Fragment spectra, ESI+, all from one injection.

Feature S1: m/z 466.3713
57.0699 28 C4H9+
71.0852 25 C5H11+
73.0280 15 C3H5O2+
85.1007 18 C6H13+
87.0436 99 C4H7O2+
89.0592 100
95.0849 10 C7H11+
103.0384 97 C4H7O3+
121.0852 41 C5H13O3+
131.0696 35 C6H11O3+
133.0852 90
147.0645 13 C6H11O4+
149.0224 18
207.1214 56 C9H19O5+
235.1165 31 C10H19O6+
239.1477 19 C10H23O6+
253.1267 79 C10H21O7+
386.2943 11
Result: Ion C24H52NO7+, likely [M+NH4]+ of C24H48O7; structure open. Estimated probability 0.82. It comes off at 11.1 min.

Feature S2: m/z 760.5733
57.0699 20 C4H9+
69.0696 4 C5H9+
71.0852 23 C5H11+
73.0644 11 C4H9O+
85.1007 17 C6H13+
87.0436 12 C4H7O2+
89.0592 100 C4H9O2+
97.1008 5 C7H13+
117.0904 10 C6H13O2+
133.0852 50 C6H13O3+
177.1110 18 C8H17O4+
285.2766 4 C18H37O2+
Result: Tentatively CCCCCCCCCCCCCCOCCOCCOCCOCCOCCOCCOCCOCCOCCOCCOCCOCCO or a related isomer (C38H78O13, [M+NH4]+). Estimated probability 0.53. It comes off at 11.2 min.
Structure candidates for C38H78O13 [M+NH4]+, most likely first: CCCCCCCCCCCCCCOCCOCCOCCOCCOCCOCCOCCOCCOCCOCCOCCOCCO (0.53); other (0.47)

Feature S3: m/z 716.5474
57.0699 19 C4H9+
71.0852 20 C5H11+
73.0643 10 C4H9O+
83.0852 4 C6H11+
85.1007 14 C6H13+
87.0436 10 C4H7O2+
89.0592 100 C4H9O2+
117.0902 7 C6H13O2+
133.0852 47 C6H13O3+
177.1112 19 C8H17O4+
221.1374 5 C10H21O5+
285.2769 5 C18H37O2+
Result: Tentatively CCCCCCCCCCCCCCOCCOCCOCCOCCOCCOCCOCCOCCOCCOCCOCCO or a related isomer (C36H74O12, [M+NH4]+). Estimated probability 0.57. It comes off at 11.2 min.
Structure candidates for C36H74O12 [M+NH4]+, most likely first: CCCCCCCCCCCCCCOCCOCCOCCOCCOCCOCCOCCOCCOCCOCCOCCO (0.57); other (0.43)

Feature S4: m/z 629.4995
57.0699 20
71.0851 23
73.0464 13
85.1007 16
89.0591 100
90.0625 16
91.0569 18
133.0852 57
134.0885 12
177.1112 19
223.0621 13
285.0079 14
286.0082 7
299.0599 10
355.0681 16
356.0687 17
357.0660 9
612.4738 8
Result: Ion C32H70NO10+, likely [M+NH4]+ of C32H66O10; structure open. What was isolated is the M+1 isotope of that ion. Estimated probability 0.90. It comes off at 11.2 min.

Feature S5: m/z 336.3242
55.0542 19 C4H7+
57.0699 21 C4H9+
67.0539 28 C5H7+
69.0696 61 C5H9+
81.0694 68 C6H9+
83.0850 52 C6H11+
95.0850 77 C7H11+
97.1007 51 C7H13+
107.0849 18 C8H11+
109.1006 59 C8H13+
111.1162 20 C8H15+
121.1004 29 C9H13+
123.1161 35 C9H15+
133.1004 21 C10H13+
135.1161 26 C10H15+
301.2870 42 C22H37+ (loss of H2O + NH3)
319.2979 100 C22H39O+ (loss of NH3)
336.3239 63 precursor
Result: A weak lead: FA 22:2 amide, C22H41NO, [M+H]+. Estimated probability 0.61. It comes off at 11.8 min.

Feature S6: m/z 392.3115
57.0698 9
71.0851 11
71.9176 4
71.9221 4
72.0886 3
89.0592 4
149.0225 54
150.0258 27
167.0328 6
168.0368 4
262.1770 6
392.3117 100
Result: The ion is C22H43NNaO3+. This ion alone may not settle the call. It comes off at 11.9 min.

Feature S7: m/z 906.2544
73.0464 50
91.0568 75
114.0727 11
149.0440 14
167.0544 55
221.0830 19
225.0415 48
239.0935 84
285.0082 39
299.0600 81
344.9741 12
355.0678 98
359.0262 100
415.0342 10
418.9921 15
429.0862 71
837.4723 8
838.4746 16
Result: Reads as siloxane background ion. Estimated probability 0.95. It comes off at 12.0 min.

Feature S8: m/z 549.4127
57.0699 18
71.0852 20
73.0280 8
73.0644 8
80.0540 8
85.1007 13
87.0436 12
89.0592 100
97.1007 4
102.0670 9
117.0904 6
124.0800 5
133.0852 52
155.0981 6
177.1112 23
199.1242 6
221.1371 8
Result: Fragments with one fitting formula: 133.0852 C6H13O3+, 117.0904 C6H13O2+, 89.0592 C4H9O2+, 87.0436 C4H7O2+, 85.1007 C6H13+, 73.0644 C4H9O+, 73.0280 C3H5O2+, 71.0852 C5H11+, 57.0699 C4H9+. Possible markers: 133.0852 (polyethylene glycol unit), 89.0592 (polyethylene glycol unit). It comes off at 12.1 min.

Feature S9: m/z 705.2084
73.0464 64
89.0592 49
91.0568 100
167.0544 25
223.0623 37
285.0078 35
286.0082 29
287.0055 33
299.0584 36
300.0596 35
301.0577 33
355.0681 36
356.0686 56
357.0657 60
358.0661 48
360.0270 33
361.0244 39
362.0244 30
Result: Fragments with one fitting formula: 89.0592 C4H9O2+. Possible markers: 89.0592 (polyethylene glycol unit). It comes off at 12.2 min.

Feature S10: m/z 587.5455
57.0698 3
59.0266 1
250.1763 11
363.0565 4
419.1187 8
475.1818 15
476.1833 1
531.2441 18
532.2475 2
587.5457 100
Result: The ion is C36H72N2NaO2+. This ion alone may not settle the call. It comes off at 12.4 min.

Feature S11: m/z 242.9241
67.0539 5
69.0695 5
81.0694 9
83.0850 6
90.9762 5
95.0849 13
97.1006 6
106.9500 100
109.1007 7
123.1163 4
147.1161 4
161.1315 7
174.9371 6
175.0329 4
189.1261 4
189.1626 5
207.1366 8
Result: Reads as salt cluster ion (C3H3O6Na3K+). Estimated probability 0.92. It comes off at 12.7 min.

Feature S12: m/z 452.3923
57.0699 5 C4H9+
71.0852 6 C5H11+
89.0592 100
133.0852 66
151.0956 7 C6H15O4+
177.1112 13
195.1219 6 C8H19O5+
239.1474 81 C10H23O6+
Result: Likely CCCCCCCCCCCCCCOCCOCCOCCOCCOCCO or a close isomer (C24H50O6, [M+NH4]+). Estimated probability 0.74. It comes off at 12.9 min.
Structure candidates for C24H50O6 [M+NH4]+, most likely first: CCCCCCCCCCCCCCOCCOCCOCCOCCOCCO (0.74); other (0.26)

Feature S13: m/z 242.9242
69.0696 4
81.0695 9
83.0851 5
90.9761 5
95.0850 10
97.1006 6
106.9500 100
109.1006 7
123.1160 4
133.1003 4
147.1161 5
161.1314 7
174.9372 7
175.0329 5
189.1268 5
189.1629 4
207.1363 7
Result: Reads as salt cluster ion (C3H3O6Na3K+). Estimated probability 0.92. It comes off at 13.1 min.

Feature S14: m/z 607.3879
71.0851 19 C5H11+
327.0761 37 C18H16O4P+
397.1540 41 C23H26O4P+
467.2319 51 C28H36O4P+
537.3097 100 C33H46O4P+ (loss of C5H10)
607.3871 18 precursor
Result: Ion C38H56O4P+, likely [M+H]+ of C38H55O4P; structure open. Estimated probability 0.88. It comes off at 13.3 min.
Structure candidates for C38H55O4P [M+H]+, most likely first: CCC(C)(C)c1ccc(OP(=O)(Oc2ccccc2)Oc2ccc(C(C)(C)CC)cc2C(C)(C)CC)c(C(C)(C)CC)c1 (in silico) (0.10); CCC(C)(C)c1ccc(OP(=O)(Oc2ccc(C(C)(C)CC)cc2)Oc2ccc(C(C)(C)CC)cc2C(C)(C)CC)cc1 (in silico) (0.06); other (0.84)

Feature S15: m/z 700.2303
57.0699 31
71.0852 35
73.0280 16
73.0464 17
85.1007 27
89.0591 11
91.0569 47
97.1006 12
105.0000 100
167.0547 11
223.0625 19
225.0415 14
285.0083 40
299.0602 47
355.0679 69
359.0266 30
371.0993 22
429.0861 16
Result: Reads as siloxane background ion. Estimated probability 0.95. It comes off at 13.6 min.

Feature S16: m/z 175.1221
67.0539 1 C5H7+
71.9448 1
79.0538 1 C6H7+ (loss of C5H8N2)
81.0694 2 C6H9+ (loss of C5H6N2)
87.0436 1
90.9761 1
91.0536 2 C7H7+ (loss of C4H8N2)
93.0693 2 C7H9+ (loss of C4H6N2)
95.0849 2 C7H11+ (loss of C4H4N2)
105.0693 2 C8H9+ (loss of C3H6N2)
107.0848 1 C8H11+ (loss of C3H4N2)
107.9662 6
119.0848 4 C9H11+ (loss of C2H4N2)
133.1004 4 C10H13+ (loss of CH2N2)
146.0830 2 C9H10N2+•
147.1160 2
160.0979 1 C10H12N2+•
175.1219 100 precursor
Result: The ion is C11H15N2+. Estimated probability 0.99. It comes off at 13.8 min.

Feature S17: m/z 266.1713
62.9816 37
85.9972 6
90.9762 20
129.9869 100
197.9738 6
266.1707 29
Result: The ion is C13H25NNaO3+. This ion alone may not settle the call. Much of the strong signal is not assigned to this ion. It comes off at 14.1 min.

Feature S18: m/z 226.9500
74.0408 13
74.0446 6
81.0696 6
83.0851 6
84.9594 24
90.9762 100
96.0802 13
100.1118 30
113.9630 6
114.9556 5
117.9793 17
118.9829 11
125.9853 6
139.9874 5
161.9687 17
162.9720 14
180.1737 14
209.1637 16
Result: No annotation. It comes off at 14.5 min.

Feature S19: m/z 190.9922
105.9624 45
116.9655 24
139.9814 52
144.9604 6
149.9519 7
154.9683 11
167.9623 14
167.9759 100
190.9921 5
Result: Reads as inorganic or metal-containing ion. Estimated probability 0.80. It comes off at 14.8 min.

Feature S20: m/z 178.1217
58.0651 16 C3H8N+
88.0210 9
91.0537 8 C7H7+ (loss of C4H9NO)
119.0485 38 C8H7O+ (loss of C3H9N)
131.9738 3
144.0833 2
149.9845 2
155.9736 7
162.0937 2
172.9523 2
178.1216 100 precursor
Result: The ion is C11H16NO+. A better scan would help confirm this. Estimated probability 0.98. It comes off at 14.9 min.
Structure candidates for C11H16NO [M]+, most likely first: trimethyl(phenacyl)azanium, C[N+](C)(C)CC(=O)c1ccccc1 (0.20); (3-formylphenyl)methyl-trimethylazanium, C[N+](C)(C)Cc1cccc(C=O)c1 (0.16); (2-formylphenyl)methyl-trimethylazanium, C[N+](C)(C)Cc1ccccc1C=O (0.15); (4-formylphenyl)methyl-trimethylazanium, C[N+](C)(C)Cc1ccc(C=O)cc1 (0.03); other (0.46)

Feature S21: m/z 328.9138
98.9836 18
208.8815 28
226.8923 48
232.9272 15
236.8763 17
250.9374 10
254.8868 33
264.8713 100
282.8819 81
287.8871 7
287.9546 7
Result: Reads as inorganic or metal-containing ion. Estimated probability 0.80. It comes off at 15.1 min.

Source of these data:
Listed for the study as a whole: environmental samples, Synechococcus
Mass spectrometer: Q Exactive Plus
Preparation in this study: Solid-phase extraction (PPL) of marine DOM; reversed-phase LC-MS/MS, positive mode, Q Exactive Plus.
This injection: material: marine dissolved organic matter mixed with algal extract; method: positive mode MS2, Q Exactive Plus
Title: DOM Inter-Laboratory-LCMS-2021-Lab030
